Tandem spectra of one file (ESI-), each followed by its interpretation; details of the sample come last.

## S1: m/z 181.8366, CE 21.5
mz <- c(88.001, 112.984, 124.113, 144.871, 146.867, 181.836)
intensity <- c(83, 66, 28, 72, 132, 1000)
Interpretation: Likely inorganic or metal-containing ion. Retention time: 1840 s.

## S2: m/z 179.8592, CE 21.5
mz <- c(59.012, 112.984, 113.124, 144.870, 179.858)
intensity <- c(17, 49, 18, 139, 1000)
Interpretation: Likely inorganic or metal-containing ion. The spectrum may be mixed. Retention time: 1841 s.

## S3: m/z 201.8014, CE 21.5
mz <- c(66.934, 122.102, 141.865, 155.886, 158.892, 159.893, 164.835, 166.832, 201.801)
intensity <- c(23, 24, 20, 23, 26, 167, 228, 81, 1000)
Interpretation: Likely inorganic or metal-containing ion. Retention time: 1842 s.

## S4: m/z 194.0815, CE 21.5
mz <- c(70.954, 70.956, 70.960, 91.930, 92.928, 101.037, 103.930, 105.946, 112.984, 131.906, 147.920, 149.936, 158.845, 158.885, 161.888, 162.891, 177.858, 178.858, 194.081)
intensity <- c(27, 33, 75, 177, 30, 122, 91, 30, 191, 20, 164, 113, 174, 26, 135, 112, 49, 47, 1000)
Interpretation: Likely inorganic or metal-containing ion. This scan alone may not settle the call. The spectrum may be mixed. Retention time: 1842 s.

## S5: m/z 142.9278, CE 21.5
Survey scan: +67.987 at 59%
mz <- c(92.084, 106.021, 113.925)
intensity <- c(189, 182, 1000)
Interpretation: Likely inorganic or metal-containing ion. This scan alone may not settle the call. Retention time: 1842 s.

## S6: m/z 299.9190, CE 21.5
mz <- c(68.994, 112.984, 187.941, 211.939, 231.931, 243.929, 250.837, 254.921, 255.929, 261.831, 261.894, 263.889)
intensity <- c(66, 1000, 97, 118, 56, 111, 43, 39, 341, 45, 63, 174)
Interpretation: Likely inorganic or metal-containing ion. The spectrum may be mixed. Retention time: 1842 s.

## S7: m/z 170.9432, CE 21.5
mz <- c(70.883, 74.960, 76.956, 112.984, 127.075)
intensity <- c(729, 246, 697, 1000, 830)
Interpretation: Likely inorganic or metal-containing ion. The spectrum may be mixed. Retention time: 1842 s.

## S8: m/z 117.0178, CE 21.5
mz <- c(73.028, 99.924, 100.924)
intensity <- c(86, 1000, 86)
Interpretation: Likely inorganic or metal-containing ion. This scan alone may not settle the call. The spectrum may be mixed. Retention time: 1842 s.

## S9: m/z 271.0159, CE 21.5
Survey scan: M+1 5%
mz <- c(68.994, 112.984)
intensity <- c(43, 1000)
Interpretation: Likely inorganic or metal-containing ion. Retention time: 1843 s.

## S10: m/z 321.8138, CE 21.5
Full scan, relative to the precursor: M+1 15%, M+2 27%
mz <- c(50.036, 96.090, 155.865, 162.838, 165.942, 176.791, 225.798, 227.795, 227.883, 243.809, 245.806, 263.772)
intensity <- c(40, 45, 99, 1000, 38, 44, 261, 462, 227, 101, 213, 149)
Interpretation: Likely inorganic or metal-containing ion. Retention time: 1843 s.

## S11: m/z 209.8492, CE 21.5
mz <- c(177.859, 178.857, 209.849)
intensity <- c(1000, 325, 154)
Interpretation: Likely inorganic or metal-containing ion. Retention time: 1844 s.

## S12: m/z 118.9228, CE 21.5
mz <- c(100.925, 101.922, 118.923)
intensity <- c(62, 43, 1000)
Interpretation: Likely inorganic or metal-containing ion. This scan alone may not settle the call. The spectrum may be mixed. Retention time: 1844 s.

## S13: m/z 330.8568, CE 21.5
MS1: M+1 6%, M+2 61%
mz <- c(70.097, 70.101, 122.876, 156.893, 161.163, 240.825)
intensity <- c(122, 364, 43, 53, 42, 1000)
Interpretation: Likely inorganic or metal-containing ion. Retention time: 1844 s.

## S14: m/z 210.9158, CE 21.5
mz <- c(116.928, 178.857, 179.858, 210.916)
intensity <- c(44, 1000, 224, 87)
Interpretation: Likely inorganic or metal-containing ion. The spectrum may be mixed. Retention time: 1845 s.

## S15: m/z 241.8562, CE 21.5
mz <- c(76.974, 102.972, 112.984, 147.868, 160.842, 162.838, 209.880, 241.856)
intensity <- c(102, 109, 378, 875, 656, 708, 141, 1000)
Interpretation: Likely inorganic or metal-containing ion. The spectrum may be mixed. Retention time: 1845 s.

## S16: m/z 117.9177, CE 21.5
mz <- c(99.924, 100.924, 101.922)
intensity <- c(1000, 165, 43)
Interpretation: Likely inorganic or metal-containing ion. This scan alone may not settle the call. The spectrum may be mixed. Retention time: 1845 s.

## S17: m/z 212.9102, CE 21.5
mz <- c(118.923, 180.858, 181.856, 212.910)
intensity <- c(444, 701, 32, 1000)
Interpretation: Likely inorganic or metal-containing ion. Retention time: 1845 s.

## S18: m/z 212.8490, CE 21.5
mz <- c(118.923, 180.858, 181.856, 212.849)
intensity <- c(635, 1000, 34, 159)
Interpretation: Likely inorganic or metal-containing ion. The spectrum may be mixed. Retention time: 1846 s.

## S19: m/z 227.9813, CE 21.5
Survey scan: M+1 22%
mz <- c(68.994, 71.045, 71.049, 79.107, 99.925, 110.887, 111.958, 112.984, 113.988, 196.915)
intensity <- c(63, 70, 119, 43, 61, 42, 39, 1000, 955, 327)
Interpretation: Likely inorganic or metal-containing ion. Retention time: 1846 s.

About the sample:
Source: Solanum lycopersicum
Acquired on: Thermo Q Exactive Plus Orbitrap
Material: roots
Method: C30 reversed phase, negative mode
Treatment: control (no waterlogging)
Extract: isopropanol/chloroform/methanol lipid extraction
Strain: Moneymaker
Run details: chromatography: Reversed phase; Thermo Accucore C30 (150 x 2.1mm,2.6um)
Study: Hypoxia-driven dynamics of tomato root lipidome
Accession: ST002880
